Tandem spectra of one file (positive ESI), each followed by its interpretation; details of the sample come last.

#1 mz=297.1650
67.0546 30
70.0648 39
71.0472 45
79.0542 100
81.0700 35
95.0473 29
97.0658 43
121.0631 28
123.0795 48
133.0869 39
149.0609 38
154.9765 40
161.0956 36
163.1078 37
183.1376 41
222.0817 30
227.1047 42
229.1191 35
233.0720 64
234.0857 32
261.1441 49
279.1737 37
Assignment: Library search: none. No formula scored well. Precursor loses 2 H2O to 261.1441. Fragments with one fitting formula: 81.0700 C6H9+, 79.0542 C6H7+, 70.0648 C4H8N+, 67.0546 C5H7+. Often a marker: 70.0648 (proline immonium); isomers are possible.

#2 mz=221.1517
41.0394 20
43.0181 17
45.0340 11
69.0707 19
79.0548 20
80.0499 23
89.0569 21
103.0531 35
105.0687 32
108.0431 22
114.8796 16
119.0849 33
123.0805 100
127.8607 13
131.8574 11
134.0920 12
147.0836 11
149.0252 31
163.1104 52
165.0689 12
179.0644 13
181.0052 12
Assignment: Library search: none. No formula scored well. Fragments with one fitting formula: 123.0805 C8H11O+, 119.0849 C9H11+, 45.0340 C2H5O+, 43.0181 C2H3O+.

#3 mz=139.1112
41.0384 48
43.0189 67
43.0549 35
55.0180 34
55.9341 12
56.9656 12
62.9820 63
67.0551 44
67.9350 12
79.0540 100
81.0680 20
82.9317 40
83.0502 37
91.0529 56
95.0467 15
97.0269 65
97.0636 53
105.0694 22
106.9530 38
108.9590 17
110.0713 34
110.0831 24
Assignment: The ion is C9H15O+.

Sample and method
Organism or sample type: Homo sapiens
Mass spectrometer: 6545 Q-TOF LC/MS
Data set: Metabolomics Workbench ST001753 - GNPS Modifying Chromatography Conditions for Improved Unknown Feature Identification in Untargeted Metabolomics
